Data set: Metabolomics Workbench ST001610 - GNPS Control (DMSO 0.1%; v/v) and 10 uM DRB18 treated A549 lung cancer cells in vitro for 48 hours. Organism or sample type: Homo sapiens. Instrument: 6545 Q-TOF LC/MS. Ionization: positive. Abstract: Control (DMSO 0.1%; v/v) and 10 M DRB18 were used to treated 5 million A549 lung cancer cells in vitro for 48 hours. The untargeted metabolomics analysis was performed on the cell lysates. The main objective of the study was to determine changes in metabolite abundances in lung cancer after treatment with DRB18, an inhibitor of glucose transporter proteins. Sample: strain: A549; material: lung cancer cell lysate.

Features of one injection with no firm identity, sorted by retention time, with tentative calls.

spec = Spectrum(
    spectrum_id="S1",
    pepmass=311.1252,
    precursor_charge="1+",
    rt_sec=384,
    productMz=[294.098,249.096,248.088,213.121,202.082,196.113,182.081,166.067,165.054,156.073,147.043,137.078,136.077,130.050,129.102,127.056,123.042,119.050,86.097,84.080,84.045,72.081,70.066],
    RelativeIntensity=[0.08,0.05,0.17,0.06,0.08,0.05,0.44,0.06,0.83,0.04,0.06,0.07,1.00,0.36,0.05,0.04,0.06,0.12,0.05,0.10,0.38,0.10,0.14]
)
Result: Likely Glutamyltyrosine, NC(CCC(=O)NC(Cc1ccc(O)cc1)C(=O)O)C(=O)O (C14H18N2O6, [M+H]+). Class: Carboxylic acids and derivatives. (p = 0.86).
Peak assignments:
- 70.066 = C4H8N+
- 72.081 = C4H10N+
- 84.045 = C4H6NO+
- 84.080 = C5H10N+
- 86.097 = C5H12N+
- 119.050 = C8H7O+
- 129.102 = C6H13N2O+
- 130.050 = C5H8NO3+ (piece *C(=O)CCC(N)C(=O)O)
- 136.077 = C8H10NO+ tyrosine immonium
- 165.054 = C9H9O3+ (piece *C(Cc1ccc(O)cc1)C(=O)O)
- 182.081 = C9H12NO3+ (piece *NC(Cc1ccc(O)cc1)C(=O)O)
- 294.098 = C14H16NO6+ (loss of NH3)
Ranked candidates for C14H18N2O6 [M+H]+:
- Glutamyltyrosine, NC(CCC(=O)NC(Cc1ccc(O)cc1)C(=O)O)C(=O)O (86%)
- something else (14%)

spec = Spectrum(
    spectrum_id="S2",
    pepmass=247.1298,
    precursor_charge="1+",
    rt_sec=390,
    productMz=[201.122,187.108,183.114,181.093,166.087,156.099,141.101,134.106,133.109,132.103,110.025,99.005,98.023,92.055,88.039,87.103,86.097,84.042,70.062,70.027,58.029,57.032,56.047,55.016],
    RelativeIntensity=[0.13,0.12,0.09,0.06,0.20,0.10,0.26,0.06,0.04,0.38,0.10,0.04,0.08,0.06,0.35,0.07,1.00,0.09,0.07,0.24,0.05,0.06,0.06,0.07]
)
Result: Ion C10H19N2O5+, likely [M+H]+ of C10H18N2O5; structure open. Class: Carboxylic acids and derivatives. A better scan would help confirm this. (p = 0.91).
Peak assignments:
- 58.029 = C2H4NO+
- 86.097 = C5H12N+
- 88.039 = C3H6NO2+
- 166.087 = C9H12NO2+ (loss of CH7NO3)
- 187.108 = C8H15N2O3+ (loss of C2H4O2)
Ranked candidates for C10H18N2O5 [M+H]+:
- Asp-Ile, CCC(C)C(NC(=O)C(N)CC(=O)O)C(=O)O (21%)
- aspartylleucine, CC(C)CC(NC(=O)C(N)CC(=O)O)C(=O)O (13%)
- something else (66%)

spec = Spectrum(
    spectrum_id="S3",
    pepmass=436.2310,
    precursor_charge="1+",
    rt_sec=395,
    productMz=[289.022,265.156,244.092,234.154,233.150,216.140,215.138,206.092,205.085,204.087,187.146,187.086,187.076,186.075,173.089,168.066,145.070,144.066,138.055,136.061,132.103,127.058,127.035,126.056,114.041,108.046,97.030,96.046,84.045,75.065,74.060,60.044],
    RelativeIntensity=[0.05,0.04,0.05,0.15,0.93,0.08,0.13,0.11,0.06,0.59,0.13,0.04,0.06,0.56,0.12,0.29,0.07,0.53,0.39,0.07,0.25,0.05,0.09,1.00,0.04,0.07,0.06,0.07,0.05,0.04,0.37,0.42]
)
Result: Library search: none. No formula scored well. Neutral losses: C8H13NO5 to 233.150. Low-mass fragments fit 168.066 C8H10NO3+, 84.045 C4H6NO+, 74.060 C3H8NO+, 60.044 C2H6NO+.

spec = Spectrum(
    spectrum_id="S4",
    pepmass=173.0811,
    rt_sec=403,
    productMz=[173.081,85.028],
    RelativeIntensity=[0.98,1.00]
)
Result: Ion formula probably C8H13O4+. A better scan would help confirm this. (p = 0.76).
Peak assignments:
- 85.028 = C4H5O2+ (loss of C4H8O2)
- 173.081 = precursor
Ranked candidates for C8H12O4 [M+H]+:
- (5-oxooxolan-3-yl) 2-methylpropanoate, CC(C)C(=O)OC1COC(=O)C1 (8%)
- (2-oxooxolan-3-yl) 2-methylpropanoate, CC(C)C(=O)OC1CCOC1=O (4%)
- something else (88%)

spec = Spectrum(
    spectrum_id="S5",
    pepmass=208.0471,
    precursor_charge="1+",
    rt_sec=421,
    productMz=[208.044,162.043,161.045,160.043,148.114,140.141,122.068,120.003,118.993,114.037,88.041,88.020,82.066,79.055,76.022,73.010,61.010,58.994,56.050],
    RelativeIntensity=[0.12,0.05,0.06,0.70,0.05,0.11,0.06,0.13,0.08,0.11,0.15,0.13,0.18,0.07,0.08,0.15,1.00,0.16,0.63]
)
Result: Ion formula probably C7H14NO2S2+. Class: Carboxylic acids and derivatives. (p = 0.69).
Peak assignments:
- 56.050 = C3H6N+
- 58.994 = C2H3S+
- 61.010 = C2H5S+
- 73.010 = C3H5S+
- 76.022 = C2H6NS+
- 79.055 = C6H7+
- 114.037 = C5H8NS+ (loss of C2H6O2S)
- 160.043 = C6H10NO2S+ (loss of CH4S)
- 208.044 = precursor
Ranked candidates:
- CSCCC1NC(C(=O)O)CS1 as [M+H]+ (24%)
- CSCCC(O)NC(CS)C(=O)O as [M+H-H2O]+ (in silico) (5%)
- something else (71%)

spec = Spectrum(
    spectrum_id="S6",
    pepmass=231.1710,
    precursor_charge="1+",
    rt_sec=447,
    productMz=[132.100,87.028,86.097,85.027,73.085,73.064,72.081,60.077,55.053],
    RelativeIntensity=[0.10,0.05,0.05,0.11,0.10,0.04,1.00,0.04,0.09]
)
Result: Ion formula probably C11H23N2O3+. Class: Carboxylic acids and derivatives. A better scan would help confirm this. (p = 0.72).
Peak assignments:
- 72.081 = C4H10N+
- 85.027 = C4H5O2+
- 86.097 = C5H12N+
Ranked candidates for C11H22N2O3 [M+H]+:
- ValylIsoleucine, CCC(C)C(NC(=O)C(N)C(C)C)C(=O)O (14%)
- Valylleucine, CC(C)CC(NC(=O)C(N)C(C)C)C(=O)O (3%)
- something else (83%)

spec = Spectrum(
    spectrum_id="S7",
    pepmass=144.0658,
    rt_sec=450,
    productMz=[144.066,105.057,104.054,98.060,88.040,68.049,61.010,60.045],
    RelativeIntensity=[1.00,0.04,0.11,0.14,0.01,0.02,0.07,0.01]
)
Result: The ion is C6H10NO3+. A better scan would help confirm this.

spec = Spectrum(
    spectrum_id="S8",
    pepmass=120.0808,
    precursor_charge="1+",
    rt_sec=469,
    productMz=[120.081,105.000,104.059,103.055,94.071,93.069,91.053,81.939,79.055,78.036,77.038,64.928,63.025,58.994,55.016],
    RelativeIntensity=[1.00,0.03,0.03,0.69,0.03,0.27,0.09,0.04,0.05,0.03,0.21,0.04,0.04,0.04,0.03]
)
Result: The ion is C8H10N+. A better scan would help confirm this. (p = 0.90).
Peak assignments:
- 77.038 = C6H5+ (loss of C2H5N)
- 79.055 = C6H7+ (loss of C2H3N)
- 93.069 = C7H9+ (loss of HCN)
- 103.055 = C8H7+ (loss of NH3)
- 120.081 = precursor

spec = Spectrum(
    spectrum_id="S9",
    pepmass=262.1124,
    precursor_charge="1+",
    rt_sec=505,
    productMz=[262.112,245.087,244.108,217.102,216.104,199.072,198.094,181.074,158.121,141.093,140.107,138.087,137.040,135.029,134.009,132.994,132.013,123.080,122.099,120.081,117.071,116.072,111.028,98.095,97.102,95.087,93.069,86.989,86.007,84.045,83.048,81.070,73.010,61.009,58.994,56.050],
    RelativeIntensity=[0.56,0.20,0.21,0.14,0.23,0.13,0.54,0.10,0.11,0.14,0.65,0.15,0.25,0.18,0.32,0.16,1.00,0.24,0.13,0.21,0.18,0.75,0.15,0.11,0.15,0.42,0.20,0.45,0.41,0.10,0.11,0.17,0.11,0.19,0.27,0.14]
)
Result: The ion is C11H20NO4S+. A better scan would help confirm this.

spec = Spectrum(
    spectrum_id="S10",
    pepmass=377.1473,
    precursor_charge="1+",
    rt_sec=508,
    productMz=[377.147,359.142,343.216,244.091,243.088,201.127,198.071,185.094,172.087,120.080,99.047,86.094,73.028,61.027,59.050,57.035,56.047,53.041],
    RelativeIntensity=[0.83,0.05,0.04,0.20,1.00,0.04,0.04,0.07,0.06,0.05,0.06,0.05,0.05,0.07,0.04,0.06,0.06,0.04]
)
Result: [M+H]+ of C17H20N4O6; best candidate, uncertain: Riboflavin, Cc1cc2nc3c(=O)[nH]c(=O)nc-3n(CC(O)C(O)C(O)CO)c2cc1C. Class: Pteridines and derivatives. (p = 0.58).
Peak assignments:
- 59.050 = C3H7O+
- 73.028 = C3H5O2+
- 172.087 = C10H10N3+
- 201.127 = C14H17O+
- 243.088 = C12H11N4O2+
- 377.147 = precursor
Ranked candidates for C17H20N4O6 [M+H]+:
- Riboflavin, Cc1cc2nc3c(=O)[nH]c(=O)nc-3n(CC(O)C(O)C(O)CO)c2cc1C (58%)
- Cc1ccc2c(nc3c(=O)[nH]c(=O)nc-3n2CC(O)C(O)C(O)CO)c1C (7%)
- Cc1ccc2nc3c(=O)[nH]c(=O)nc-3n(CC(O)C(O)C(O)CO)c2c1C (4%)
- something else (31%)

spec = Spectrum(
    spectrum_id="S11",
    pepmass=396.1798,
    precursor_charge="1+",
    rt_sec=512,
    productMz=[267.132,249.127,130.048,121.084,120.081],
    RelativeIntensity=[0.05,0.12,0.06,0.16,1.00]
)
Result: [M+H]+ of C18H25N3O7; a weak lead is Phe-Glu-Thr, CC(O)C(NC(=O)C(CCC(=O)O)NC(=O)C(N)Cc1ccccc1)C(=O)O or something close to it. (p = 0.51).
Peak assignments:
- 120.081 = C8H10N+
- 249.127 = C16H15N3+•

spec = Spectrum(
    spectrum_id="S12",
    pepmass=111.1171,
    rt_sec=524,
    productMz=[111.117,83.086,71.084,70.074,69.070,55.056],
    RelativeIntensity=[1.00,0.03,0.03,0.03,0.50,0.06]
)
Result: Ion formula probably C8H15+. A better scan would help confirm this. (p = 0.76).
Peak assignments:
- 69.070 = C5H9+ (loss of C3H6)
- 83.086 = C6H11+ (loss of C2H4)
- 111.117 = precursor
Ranked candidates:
- 1-Octen-3-ol, C=CC(O)CCCCC as [M+H-H2O]+ (11%)
- 5-methyl-4-methylidenehex-1-ene, C=CCC(=C)C(C)C as [M+H]+ (4%)
- 2,2,5-trimethylspiro[2.2]pentane, CC1CC12CC2(C)C as [M+H]+ (3%)
- something else (82%)

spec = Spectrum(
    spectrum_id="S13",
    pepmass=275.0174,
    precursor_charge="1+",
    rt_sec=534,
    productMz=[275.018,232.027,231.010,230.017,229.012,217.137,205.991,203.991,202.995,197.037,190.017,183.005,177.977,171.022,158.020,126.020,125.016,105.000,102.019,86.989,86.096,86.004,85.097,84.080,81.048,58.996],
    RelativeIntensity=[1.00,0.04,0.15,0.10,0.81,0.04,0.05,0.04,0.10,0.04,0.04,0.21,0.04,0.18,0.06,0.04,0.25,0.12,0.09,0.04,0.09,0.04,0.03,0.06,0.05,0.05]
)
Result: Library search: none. No formula scored well.

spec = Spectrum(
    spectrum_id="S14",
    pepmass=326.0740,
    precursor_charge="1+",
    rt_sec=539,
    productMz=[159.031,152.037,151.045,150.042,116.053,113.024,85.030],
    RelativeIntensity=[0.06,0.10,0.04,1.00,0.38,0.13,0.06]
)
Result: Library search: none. Ranked ion formulas (unconfirmed): C13H17N3O3PS+ (74% of fragment height).

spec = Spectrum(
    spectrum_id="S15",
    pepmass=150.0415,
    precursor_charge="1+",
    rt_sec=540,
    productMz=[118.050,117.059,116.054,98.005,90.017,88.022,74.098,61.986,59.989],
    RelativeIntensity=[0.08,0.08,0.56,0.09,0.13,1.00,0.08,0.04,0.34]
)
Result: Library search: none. No formula scored well. Neutral losses: H2S to 116.054. Low-mass fragments fit 118.050 C4H8NO3+.
